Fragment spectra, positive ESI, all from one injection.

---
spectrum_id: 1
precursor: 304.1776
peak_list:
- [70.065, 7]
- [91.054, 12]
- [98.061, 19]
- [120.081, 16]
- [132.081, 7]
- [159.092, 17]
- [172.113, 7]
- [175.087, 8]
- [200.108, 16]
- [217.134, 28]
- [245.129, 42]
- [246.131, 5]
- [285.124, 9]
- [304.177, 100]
[M+H]+ of C15H21N5O2; probably N=C(N)NCCCC1NC(=O)C(Cc2ccccc2)NC1=O or a near isomer. Likely class: Carboxylic acids and derivatives. Retention 1.1 min.
Peak formulas, by exact mass: m/z 70.065 C4H8N+ | m/z 91.054 C7H7+ | m/z 98.061 C5H8NO+ | m/z 120.081 C8H10N+ | m/z 132.081 C9H10N+ | m/z 159.092 C10H11N2+ | m/z 172.113 C12H14N+ | m/z 175.087 C10H11N2O+ | m/z 200.108 C13H14NO+ | m/z 217.134 C13H17N2O+ | m/z 245.129 C14H17N2O2+ | m/z 304.177 C15H22N5O2+ precursor
Structure candidates for C15H21N5O2 [M+H]+, most likely first: N=C(N)NCCCC1NC(=O)C(Cc2ccccc2)NC1=O, p=0.77 | none of these, p=0.23

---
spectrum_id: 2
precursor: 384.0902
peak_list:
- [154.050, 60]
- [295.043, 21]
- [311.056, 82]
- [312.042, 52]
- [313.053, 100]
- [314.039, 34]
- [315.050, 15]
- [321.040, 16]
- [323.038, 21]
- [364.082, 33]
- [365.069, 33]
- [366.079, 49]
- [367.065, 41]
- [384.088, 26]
Likely metal adduct ion. Retention 1.4 min.

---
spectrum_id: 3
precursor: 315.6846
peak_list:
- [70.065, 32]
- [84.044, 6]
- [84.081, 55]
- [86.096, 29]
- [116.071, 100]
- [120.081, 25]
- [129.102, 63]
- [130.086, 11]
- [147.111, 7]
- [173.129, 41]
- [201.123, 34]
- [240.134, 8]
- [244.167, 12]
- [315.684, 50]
Small ions: 86.096 C5H12N+, 84.081 C5H10N+, 84.044 C4H6NO+, 70.065 C4H8N+. Possible markers: 86.096 (leucine or isoleucine immonium), 84.081 (lysine or pipecolate immonium), 70.065 (proline immonium). Retention 2.6 min.

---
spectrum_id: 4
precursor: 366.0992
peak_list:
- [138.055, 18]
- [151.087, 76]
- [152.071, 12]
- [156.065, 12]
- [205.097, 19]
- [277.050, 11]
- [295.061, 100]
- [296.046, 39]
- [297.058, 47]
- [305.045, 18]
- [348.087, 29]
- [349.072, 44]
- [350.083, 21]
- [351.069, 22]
Ion formula probably C14H22Cl2N3O4+. Retention 3.0 min.
Peak formulas, by exact mass: m/z 138.055 C7H8NO2+ | m/z 151.087 C8H11N2O+ | m/z 152.071 C8H10NO2+ | m/z 156.065 C7H10NO3+ | m/z 205.097 C11H13N2O2+ | m/z 277.050 C11H15Cl2N2O2+ | m/z 295.061 C11H17Cl2N2O3+ | m/z 296.046 C11H16Cl2NO4+ | m/z 305.045 C12H15Cl2N2O3+ | m/z 348.087 C14H20Cl2N3O3+ | m/z 349.072 C14H19Cl2N2O4+

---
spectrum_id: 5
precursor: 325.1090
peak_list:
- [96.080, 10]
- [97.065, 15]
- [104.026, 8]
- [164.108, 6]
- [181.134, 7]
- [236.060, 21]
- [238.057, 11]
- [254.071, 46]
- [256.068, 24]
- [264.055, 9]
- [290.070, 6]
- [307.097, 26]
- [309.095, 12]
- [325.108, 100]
Losses from the precursor: H2O to 307.097. Small ions: 97.065 C6H9O+, 96.080 C6H10N+. Retention 3.1 min.

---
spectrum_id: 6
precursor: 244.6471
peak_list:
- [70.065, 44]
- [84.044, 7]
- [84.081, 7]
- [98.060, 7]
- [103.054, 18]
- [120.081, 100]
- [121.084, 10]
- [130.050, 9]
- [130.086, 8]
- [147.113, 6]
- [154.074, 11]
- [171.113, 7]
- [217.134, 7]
No annotation. Retention 3.3 min.

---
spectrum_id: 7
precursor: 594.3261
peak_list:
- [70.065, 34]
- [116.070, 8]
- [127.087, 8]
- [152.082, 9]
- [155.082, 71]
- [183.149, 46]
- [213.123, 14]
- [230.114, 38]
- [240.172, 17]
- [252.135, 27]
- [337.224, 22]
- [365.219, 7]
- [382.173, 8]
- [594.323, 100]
Tentatively CCC(C)C(NC(=O)C1CCCN1C(=O)CNC(=O)C1CCCN1)C(=O)N1CCCC1C(=O)NC(CC(N)=O)C(=O)O or a related isomer (C27H43N7O8, [M+H]+). Retention 3.8 min.
Peak formulas, by exact mass: m/z 70.065 C4H8N+ | m/z 116.070 C5H10NO2+ | m/z 127.087 C6H11N2O+ | m/z 152.082 C7H10N3O+ | m/z 155.082 C7H11N2O2+ | m/z 183.149 C10H19N2O+ | m/z 213.123 C10H17N2O3+ | m/z 240.172 C12H22N3O2+ | m/z 252.135 C12H18N3O3+ | m/z 337.224 C17H29N4O3+ | m/z 365.219 C18H29N4O4+ | m/z 594.323 C27H44N7O8+ precursor
Structure candidates for C27H43N7O8 [M+H]+, most likely first: CCC(C)C(NC(=O)C1CCCN1C(=O)CNC(=O)C1CCCN1)C(=O)N1CCCC1C(=O)NC(CC(N)=O)C(=O)O, p=0.59 | none of these, p=0.41

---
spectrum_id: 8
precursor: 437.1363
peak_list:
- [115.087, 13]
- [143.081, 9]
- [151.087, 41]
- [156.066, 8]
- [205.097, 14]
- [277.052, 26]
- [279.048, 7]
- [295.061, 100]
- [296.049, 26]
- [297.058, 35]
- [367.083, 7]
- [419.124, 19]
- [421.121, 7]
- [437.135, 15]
Losses from the precursor: H2O to 419.124. Tentative formulas, best first: C18H26N2NaO7S+ 0.58; C24H17N6O3+ 0.09. Top candidate: [M+Na]+ of C18H26N2O7S. Under C18H26N2NaO7S+: fragment formulas: 419.124 C18H24N2NaO6S+, 367.083 C15H20NaO7S+, 297.058 C17H13O3S+, 295.061 C12H16NaO5S+, 277.052 C12H14NaO4S+, 205.097 C11H13N2O2+, 156.066 C7H10NO3+, 151.087 C8H11N2O+, 143.081 C6H11N2O2+, 115.087 C5H11N2O+. Retention 3.8 min.

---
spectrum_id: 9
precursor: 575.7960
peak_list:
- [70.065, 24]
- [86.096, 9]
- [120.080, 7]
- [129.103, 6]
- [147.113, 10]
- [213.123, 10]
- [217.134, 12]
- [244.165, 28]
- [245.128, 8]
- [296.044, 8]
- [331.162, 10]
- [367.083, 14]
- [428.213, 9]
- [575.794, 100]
Small ions: 147.113 C6H15N2O2+, 129.103 C6H13N2O+, 120.080 C8H10N+, 86.096 C5H12N+, 70.065 C4H8N+. Possible markers: 120.080 (phenylalanine immonium), 86.096 (leucine or isoleucine immonium), 70.065 (proline immonium). Retention 3.8 min.

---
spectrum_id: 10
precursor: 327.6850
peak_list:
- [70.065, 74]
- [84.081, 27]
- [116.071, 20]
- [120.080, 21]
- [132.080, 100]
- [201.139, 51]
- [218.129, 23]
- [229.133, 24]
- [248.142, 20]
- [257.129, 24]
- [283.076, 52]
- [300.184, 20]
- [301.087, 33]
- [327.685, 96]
Small ions: 116.071 C5H10NO2+, 84.081 C5H10N+, 70.065 C4H8N+. Possible markers: 84.081 (lysine or pipecolate immonium), 70.065 (proline immonium). Retention 4.1 min.

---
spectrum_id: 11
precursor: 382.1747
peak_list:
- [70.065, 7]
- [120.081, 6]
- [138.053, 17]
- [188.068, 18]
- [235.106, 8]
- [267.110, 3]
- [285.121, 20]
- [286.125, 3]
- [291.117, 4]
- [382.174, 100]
[M+Na]+ of C19H25N3O4; probably Phe-Pro-Pro, NC(Cc1ccccc1)C(=O)N1CCCC1C(=O)N1CCCC1C(=O)O or a near isomer. Retention 4.4 min.
Peak formulas, by exact mass: m/z 70.065 C4H8N+ | m/z 120.081 C8H10N+ | m/z 138.053 C5H9NNaO2+ | m/z 188.068 C9H11NNaO2+ | m/z 235.106 C10H16N2NaO3+ | m/z 267.110 C14H16N2NaO2+ | m/z 285.121 C14H18N2NaO3+ | m/z 382.174 C19H25N3NaO4+ precursor
Structure candidates for C19H25N3O4 [M+Na]+, most likely first: Phe-Pro-Pro, NC(Cc1ccccc1)C(=O)N1CCCC1C(=O)N1CCCC1C(=O)O, p=0.75 | none of these, p=0.25

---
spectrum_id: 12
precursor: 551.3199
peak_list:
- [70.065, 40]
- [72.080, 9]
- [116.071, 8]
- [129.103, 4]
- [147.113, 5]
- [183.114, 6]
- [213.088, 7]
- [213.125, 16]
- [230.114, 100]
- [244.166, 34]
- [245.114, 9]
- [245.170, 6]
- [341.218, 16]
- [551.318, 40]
Small ions: 147.113 C6H15N2O2+, 116.071 C5H10NO2+, 72.080 C4H10N+, 70.065 C4H8N+. Possible markers: 70.065 (proline immonium). Retention 4.4 min.

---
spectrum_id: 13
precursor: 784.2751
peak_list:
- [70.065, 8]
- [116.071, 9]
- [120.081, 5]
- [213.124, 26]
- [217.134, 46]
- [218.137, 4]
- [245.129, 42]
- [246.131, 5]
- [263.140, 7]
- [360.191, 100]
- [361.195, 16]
Small ions: 116.071 C5H10NO2+, 70.065 C4H8N+. Retention 4.6 min.

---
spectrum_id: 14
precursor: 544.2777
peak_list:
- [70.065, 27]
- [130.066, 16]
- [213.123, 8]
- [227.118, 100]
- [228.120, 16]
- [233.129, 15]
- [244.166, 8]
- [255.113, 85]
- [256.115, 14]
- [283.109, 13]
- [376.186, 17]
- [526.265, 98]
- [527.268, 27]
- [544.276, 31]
Losses from the precursor: H2O to 526.265. Small ions: 70.065 C4H8N+. Possible markers: 70.065 (proline immonium). Retention 4.7 min.

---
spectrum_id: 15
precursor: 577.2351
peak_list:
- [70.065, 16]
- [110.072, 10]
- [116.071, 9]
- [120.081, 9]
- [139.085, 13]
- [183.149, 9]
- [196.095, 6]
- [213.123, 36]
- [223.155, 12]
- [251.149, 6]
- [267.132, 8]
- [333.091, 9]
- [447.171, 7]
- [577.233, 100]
Small ions: 120.081 C8H10N+, 116.071 C5H10NO2+, 110.072 C5H8N3+, 70.065 C4H8N+. Possible markers: 120.081 (phenylalanine immonium), 110.072 (histidine immonium), 70.065 (proline immonium). Tentative formulas, best first: C22H42N4NaO8S2+ 0.12. Retention 4.7 min.

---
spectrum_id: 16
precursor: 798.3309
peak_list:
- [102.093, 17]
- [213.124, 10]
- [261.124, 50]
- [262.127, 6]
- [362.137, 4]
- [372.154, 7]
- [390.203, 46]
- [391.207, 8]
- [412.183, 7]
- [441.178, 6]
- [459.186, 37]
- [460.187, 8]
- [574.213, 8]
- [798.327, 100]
Ion C35H49N7NaO13+, likely [M+Na]+ of C35H49N7O13; structure open. Likely class: Polypeptides. Another ion of the same compound would help confirm this. Retention 4.8 min.
Peak formulas, by exact mass: m/z 213.124 C10H17N2O3+ | m/z 798.327 C35H49N7NaO13+ precursor

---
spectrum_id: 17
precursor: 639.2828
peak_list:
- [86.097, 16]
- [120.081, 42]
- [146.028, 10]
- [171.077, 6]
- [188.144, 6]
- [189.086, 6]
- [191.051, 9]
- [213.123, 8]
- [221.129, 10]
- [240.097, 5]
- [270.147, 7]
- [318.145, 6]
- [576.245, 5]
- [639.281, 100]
Small ions: 120.081 C8H10N+, 86.097 C5H12N+. Possible markers: 120.081 (phenylalanine immonium), 86.097 (leucine or isoleucine immonium). Retention 4.9 min.

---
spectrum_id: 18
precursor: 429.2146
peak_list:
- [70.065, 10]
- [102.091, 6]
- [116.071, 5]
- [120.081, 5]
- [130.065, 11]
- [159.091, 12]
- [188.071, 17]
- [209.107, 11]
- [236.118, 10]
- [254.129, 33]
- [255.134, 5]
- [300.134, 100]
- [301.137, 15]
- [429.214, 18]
Ion formula probably C22H29N4O5+. Likely class: Carboxylic acids and derivatives. Retention 4.9 min.
Peak formulas, by exact mass: m/z 70.065 C4H8N+ | m/z 102.091 C5H12NO+ | m/z 116.071 C5H10NO2+ | m/z 120.081 C8H10N+ | m/z 130.065 C9H8N+ | m/z 159.091 C10H11N2+ | m/z 188.071 C11H10NO2+ | m/z 209.107 C14H13N2+ | m/z 236.118 C15H14N3+ | m/z 254.129 C15H16N3O+ | m/z 300.134 C16H18N3O3+ | m/z 429.214 C22H29N4O5+ precursor

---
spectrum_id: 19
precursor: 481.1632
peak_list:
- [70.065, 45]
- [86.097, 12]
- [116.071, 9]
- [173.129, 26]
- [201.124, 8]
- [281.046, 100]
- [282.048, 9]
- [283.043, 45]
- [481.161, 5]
Small ions: 173.129 C8H17N2O2+, 116.071 C5H10NO2+, 86.097 C5H12N+, 70.065 C4H8N+. Possible markers: 70.065 (proline immonium). Retention 5.3 min.

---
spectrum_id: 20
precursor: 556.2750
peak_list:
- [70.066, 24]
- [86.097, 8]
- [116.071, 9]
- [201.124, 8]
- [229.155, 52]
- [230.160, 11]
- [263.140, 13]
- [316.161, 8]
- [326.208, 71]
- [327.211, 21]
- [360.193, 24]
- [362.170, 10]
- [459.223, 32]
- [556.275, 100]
Ion formula probably C26H39N5NaO7+. Retention 5.4 min.
Peak formulas, by exact mass: m/z 70.066 C4H8N+ | m/z 86.097 C5H12N+ | m/z 116.071 C5H10NO2+ | m/z 201.124 C9H17N2O3+ | m/z 229.155 C11H21N2O3+ | m/z 263.140 C14H19N2O3+ | m/z 316.161 C12H22N5O5+ | m/z 326.208 C16H28N3O4+ | m/z 556.275 C26H39N5NaO7+ precursor
Structure candidates for C26H39N5O7 [M+Na]+, most likely first: CCC(C)C(NC(=O)C1CCCN1C(=O)C1CCC(=O)N1)C(=O)N1CCCC1C(=O)N1CCCC1C(=O)O (in silico), p=0.06 | CC(C)CC(NC(=O)C1CCCN1C(=O)C1CCC(=O)N1)C(=O)N1CCCC1C(=O)N1CCCC1C(=O)O (in silico), p=0.04 | none of these, p=0.90

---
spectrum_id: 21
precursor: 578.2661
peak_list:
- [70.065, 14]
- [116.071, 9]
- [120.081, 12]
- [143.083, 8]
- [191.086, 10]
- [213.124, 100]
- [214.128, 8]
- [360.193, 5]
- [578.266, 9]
Small ions: 120.081 C8H10N+, 116.071 C5H10NO2+, 70.065 C4H8N+. Retention 5.7 min.

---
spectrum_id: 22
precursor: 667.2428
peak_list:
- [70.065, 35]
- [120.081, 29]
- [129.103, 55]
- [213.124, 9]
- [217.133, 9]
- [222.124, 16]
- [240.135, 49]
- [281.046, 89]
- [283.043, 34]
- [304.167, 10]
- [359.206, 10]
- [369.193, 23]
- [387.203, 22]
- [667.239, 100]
Small ions: 129.103 C6H13N2O+, 120.081 C8H10N+, 70.065 C4H8N+. Possible markers: 120.081 (phenylalanine immonium), 70.065 (proline immonium). Retention 5.8 min.

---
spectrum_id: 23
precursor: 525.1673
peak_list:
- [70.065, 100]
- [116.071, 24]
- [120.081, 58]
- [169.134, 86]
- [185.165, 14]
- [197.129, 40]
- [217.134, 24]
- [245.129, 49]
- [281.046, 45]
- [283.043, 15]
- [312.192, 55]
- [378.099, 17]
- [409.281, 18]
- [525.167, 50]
Small ions: 169.134 C9H17N2O+, 120.081 C8H10N+, 116.071 C5H10NO2+, 70.065 C4H8N+. Possible markers: 120.081 (phenylalanine immonium), 70.065 (proline immonium). Retention 6.0 min.

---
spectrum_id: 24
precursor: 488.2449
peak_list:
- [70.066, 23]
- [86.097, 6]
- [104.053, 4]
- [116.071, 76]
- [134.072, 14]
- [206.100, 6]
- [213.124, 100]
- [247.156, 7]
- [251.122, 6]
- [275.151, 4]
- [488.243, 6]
Small ions: 116.071 C5H10NO2+, 86.097 C5H12N+, 70.066 C4H8N+. Possible markers: 70.066 (proline immonium). Retention 6.0 min.

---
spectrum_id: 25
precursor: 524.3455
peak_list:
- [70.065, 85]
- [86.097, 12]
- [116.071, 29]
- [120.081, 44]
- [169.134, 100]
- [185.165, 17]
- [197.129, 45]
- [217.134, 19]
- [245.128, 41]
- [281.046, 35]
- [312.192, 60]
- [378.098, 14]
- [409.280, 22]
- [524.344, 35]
Tentatively CC(C)CC(NC(=O)C(N)C(C)C)C(=O)N1CCCC1C(=O)NC(C(=O)N1CCCC1C(=O)O)C(C)C or a related isomer (C26H45N5O6, [M+H]+). Likely class: Polypeptides. Retention 6.1 min.
Peak formulas, by exact mass: m/z 70.065 C4H8N+ | m/z 86.097 C5H12N+ | m/z 116.071 C5H10NO2+ | m/z 120.081 C8H10N+ | m/z 169.134 C9H17N2O+ | m/z 185.165 C10H21N2O+ | m/z 197.129 C10H17N2O2+ | m/z 217.134 C13H17N2O+ | m/z 245.128 C14H17N2O2+ | m/z 312.192 C15H26N3O4+ | m/z 409.280 C21H37N4O4+ | m/z 524.344 C26H46N5O6+ precursor

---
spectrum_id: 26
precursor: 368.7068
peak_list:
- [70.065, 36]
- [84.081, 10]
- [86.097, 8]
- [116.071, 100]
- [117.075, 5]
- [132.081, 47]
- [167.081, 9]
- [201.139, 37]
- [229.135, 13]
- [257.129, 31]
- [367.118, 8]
Small ions: 167.081 C8H11N2O2+, 132.081 C9H10N+, 116.071 C5H10NO2+, 86.097 C5H12N+, 84.081 C5H10N+, 70.065 C4H8N+. Possible markers: 70.065 (proline immonium). Retention 6.2 min.

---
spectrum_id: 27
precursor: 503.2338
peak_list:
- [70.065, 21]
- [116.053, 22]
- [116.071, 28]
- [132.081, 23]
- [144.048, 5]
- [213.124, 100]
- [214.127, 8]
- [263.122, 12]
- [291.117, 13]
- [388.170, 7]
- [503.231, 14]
Small ions: 132.081 C9H10N+, 116.071 C5H10NO2+, 70.065 C4H8N+. Possible markers: 70.065 (proline immonium). Tentative formulas, best first: C25H35N4O5S+ 0.32. Retention 6.3 min.

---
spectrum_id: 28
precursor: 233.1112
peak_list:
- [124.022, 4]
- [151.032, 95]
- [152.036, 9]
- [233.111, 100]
Likely N-Cyclohexyl-1,3-benzothiazol-2-amine, c1ccc2sc(NC3CCCCC3)nc2c1 (C13H16N2S, [M+H]+). Likely class: Benzothiazoles. Retention 6.8 min.
Peak formulas, by exact mass: m/z 124.022 C6H6NS+ | m/z 151.032 C7H7N2S+ | m/z 233.111 C13H17N2S+ precursor
Structure candidates for C13H16N2S [M+H]+, most likely first: N-Cyclohexyl-1,3-benzothiazol-2-amine, c1ccc2sc(NC3CCCCC3)nc2c1, p=0.77 | none of these, p=0.23

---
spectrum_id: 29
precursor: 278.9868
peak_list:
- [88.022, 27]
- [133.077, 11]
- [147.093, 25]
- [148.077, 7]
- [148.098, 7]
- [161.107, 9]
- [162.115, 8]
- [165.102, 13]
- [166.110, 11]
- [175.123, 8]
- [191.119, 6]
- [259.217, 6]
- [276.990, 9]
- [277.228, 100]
Not annotated. Retention 8.8 min.

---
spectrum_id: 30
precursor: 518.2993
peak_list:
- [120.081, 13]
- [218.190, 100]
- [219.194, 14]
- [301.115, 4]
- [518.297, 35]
Small ions: 120.081 C8H10N+. Retention 9.8 min.

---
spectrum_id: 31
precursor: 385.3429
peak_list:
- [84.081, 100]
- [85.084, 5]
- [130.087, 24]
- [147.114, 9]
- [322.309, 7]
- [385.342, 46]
Ion C22H45N2O3+, likely [M+H]+ of C22H44N2O3; structure open. Likely class: Carboxylic acids and derivatives. Retention 11.6 min.
Peak formulas, by exact mass: m/z 84.081 C5H10N+ | m/z 130.087 C6H12NO2+ | m/z 147.114 C6H15N2O2+ | m/z 385.342 C22H45N2O3+ precursor
Structure candidates for C22H44N2O3 [M+H]+, most likely first: Lys-C16:0, CCCCCCCCCCCCCCCC(=O)NC(CCCCN)C(=O)O, p=0.23 | CCC(C)CC(C)CCCCCCCCC(=O)NC(CCCCN)C(=O)O (in silico), p=0.04 | none of these, p=0.73

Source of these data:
Sample origin: Burkholderia
Mass spectrometer: impact
Preparation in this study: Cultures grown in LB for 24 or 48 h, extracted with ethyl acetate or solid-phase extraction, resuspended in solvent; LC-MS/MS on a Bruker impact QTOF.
This injection: medium: LB; time: 48 h; strain: Burkholderia multivorans CF-1; extract: solid-phase extraction
Study: Burkholderia trimethoprim LB
Accession: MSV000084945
